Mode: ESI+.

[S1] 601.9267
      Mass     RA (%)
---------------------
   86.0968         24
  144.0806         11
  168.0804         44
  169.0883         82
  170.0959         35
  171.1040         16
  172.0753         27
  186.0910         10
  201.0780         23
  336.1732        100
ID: Small ions: 170.0959 C12H12N+, 144.0806 C10H10N+, 86.0968 C5H12N+. It comes off at 0.8 min.

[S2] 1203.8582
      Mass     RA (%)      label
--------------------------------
   86.0968         24  C5H12N+
  168.0803          5
  170.0959         12 C12H12N+
  171.1039          6
  174.0910         12 C11H12NO+
  234.0575          6
  319.1465         10
  336.1732        100
  337.1764          6
  602.4340         17
ID: Best ion formula, uncertain: C70H119N6O6S2+. Estimated probability 0.76. It comes off at 0.7 min.
Chance of each structure for C35H59N3O3S [2M+H]+: 0.22 CCCCCCCCCCCCCCCCCC(=O)NCCCCCNS(=O)(=O)c1cccc2c(N(C)C)cccc12 (in silico) | 0.78 something else

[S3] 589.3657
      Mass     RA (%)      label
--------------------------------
   57.0704          6    C4H9+
   84.0812         48  C5H10N+
   86.0968         46  C5H12N+
  220.9899         49
  250.0161         11 C11H8NO4S+
  306.0786         23 C15H16NO4S+
  322.1577          6 C24H20N+
  323.1054        100
  324.1087          8
  352.3563          9 C23H46NO+
ID: C33H53N2O5S+; most likely C33H52N2O5S as [M+H]+. No structure assigned. Estimated probability 0.84. It comes off at 0.8 min.

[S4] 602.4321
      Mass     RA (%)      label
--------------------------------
   86.0968         47  C5H12N+
  168.0804         25
  169.0882         38 C12H11N+•
  170.0960         46 C12H12N+
  171.1038         14 C12H13N+•
  172.0753         14 C11H10NO+
  174.0909         14 C11H12NO+
  201.0780         12 C12H11NO2+•
  319.1470         12
  336.1732        100 C17H26N3O2S+
ID: C35H60N3O3S+; most likely C35H59N3O3S as [M+H]+. No structure assigned. Estimated probability 0.90. It comes off at 0.7 min.
Chance of each structure for C35H59N3O3S [M+H]+: 0.21 CCCCCCCCCCCCCCCCCC(=O)NCCCCCNS(=O)(=O)c1cccc2c(N(C)C)cccc12 (in silico) | 0.79 something else

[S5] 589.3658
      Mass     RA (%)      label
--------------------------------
   84.0813         43  C5H10N+
   86.0969         39  C5H12N+
  220.9900         40
  242.1174          7 C15H16NO2+
  250.0166         10 C11H8NO4S+
  306.0789         24 C15H16NO4S+
  322.1577          6 C24H20N+
  323.1056        100
  324.1075          5
  352.3581         10 C23H46NO+
ID: C33H53N2O5S+; most likely C33H52N2O5S as [M+H]+. No structure assigned. Estimated probability 0.84. It comes off at 0.8 min.

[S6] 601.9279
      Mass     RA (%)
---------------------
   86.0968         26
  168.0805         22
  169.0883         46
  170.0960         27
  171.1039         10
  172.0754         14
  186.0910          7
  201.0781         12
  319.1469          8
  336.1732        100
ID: Small ions: 170.0960 C12H12N+, 86.0968 C5H12N+. It comes off at 0.8 min.

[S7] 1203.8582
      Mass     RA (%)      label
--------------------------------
   86.0968         21  C5H12N+
  168.0805          5
  170.0959          8 C12H12N+
  171.1039          5
  172.0754          5 C11H10NO+
  174.0910          9 C11H12NO+
  319.1470          8
  336.1732        100
  337.1763          5
  602.4338         21
ID: Best ion formula, uncertain: C70H119N6O6S2+. Estimated probability 0.76. It comes off at 0.7 min.
Chance of each structure for C35H59N3O3S [2M+H]+: 0.22 CCCCCCCCCCCCCCCCCC(=O)NCCCCCNS(=O)(=O)c1cccc2c(N(C)C)cccc12 (in silico) | 0.78 something else

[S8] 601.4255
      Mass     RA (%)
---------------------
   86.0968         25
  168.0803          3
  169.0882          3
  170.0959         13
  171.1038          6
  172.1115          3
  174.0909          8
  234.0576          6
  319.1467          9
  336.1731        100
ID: Small ions: 170.0959 C12H12N+, 86.0968 C5H12N+. It comes off at 0.7 min.

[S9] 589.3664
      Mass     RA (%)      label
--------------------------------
   57.0704          4    C4H9+
   84.0812         43  C5H10N+
   86.0968         37  C5H12N+
  220.9900         40
  242.1173          7 C15H16NO2+
  250.0165         12 C11H8NO4S+
  306.0788         24 C15H16NO4S+
  323.1054        100
  324.1085          6
  352.3562          7 C23H46NO+
ID: C33H53N2O5S+; most likely C33H52N2O5S as [M+H]+. No structure assigned. Estimated probability 0.84. It comes off at 0.8 min.

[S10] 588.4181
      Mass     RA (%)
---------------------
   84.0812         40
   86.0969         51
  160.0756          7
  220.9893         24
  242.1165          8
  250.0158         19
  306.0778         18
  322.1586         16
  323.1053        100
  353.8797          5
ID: Small ions: 86.0969 C5H12N+, 84.0812 C5H10N+. It comes off at 0.7 min.

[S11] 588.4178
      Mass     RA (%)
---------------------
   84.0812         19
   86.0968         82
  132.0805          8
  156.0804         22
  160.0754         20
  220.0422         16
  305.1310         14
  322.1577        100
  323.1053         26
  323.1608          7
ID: Small ions: 156.0804 C11H10N+, 132.0805 C9H10N+, 86.0968 C5H12N+, 84.0812 C5H10N+. It comes off at 0.7 min.

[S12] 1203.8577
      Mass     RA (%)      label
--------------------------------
   86.0968         13  C5H12N+
  144.0805         22 C10H10N+
  168.0804         75
  169.0882        100 C12H11N+•
  170.0955         34
  171.1038         14 C12H13N+•
  172.0752         46 C11H10NO+
  186.0909         17 C12H12NO+
  201.0779         44
  336.1732         47
ID: C70H119N6O6S2+; most likely C35H59N3O3S as [2M+H]+. No structure assigned. This ion alone may not settle the call. Estimated probability 0.86. It comes off at 0.7 min.

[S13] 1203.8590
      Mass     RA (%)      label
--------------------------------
   86.0968         25  C5H12N+
  168.0804          4
  170.0958          9 C12H12N+
  171.1039          5
  174.0911         10 C11H12NO+
  234.0578          6 C12H12NO2S+
  319.1468          9
  336.1732        100
  337.1761          6
  602.4341         18
ID: Best ion formula, uncertain: C70H119N6O6S2+. Estimated probability 0.76. It comes off at 0.7 min.
Chance of each structure for C35H59N3O3S [2M+H]+: 0.22 CCCCCCCCCCCCCCCCCC(=O)NCCCCCNS(=O)(=O)c1cccc2c(N(C)C)cccc12 (in silico) | 0.78 something else

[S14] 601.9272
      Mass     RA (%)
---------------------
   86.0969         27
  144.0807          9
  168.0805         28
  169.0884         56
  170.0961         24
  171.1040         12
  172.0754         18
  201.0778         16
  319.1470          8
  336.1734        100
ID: Small ions: 170.0961 C12H12N+, 144.0807 C10H10N+, 86.0969 C5H12N+. It comes off at 0.8 min.

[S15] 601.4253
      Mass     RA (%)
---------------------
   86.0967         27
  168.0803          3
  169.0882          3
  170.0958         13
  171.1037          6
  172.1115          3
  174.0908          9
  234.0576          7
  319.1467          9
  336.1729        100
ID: Small ions: 170.0958 C12H12N+, 86.0967 C5H12N+. It comes off at 0.7 min.

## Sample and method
Source given for the study: environmental samples
Material: fracking fluid
Method: carboxylic derivatization
Data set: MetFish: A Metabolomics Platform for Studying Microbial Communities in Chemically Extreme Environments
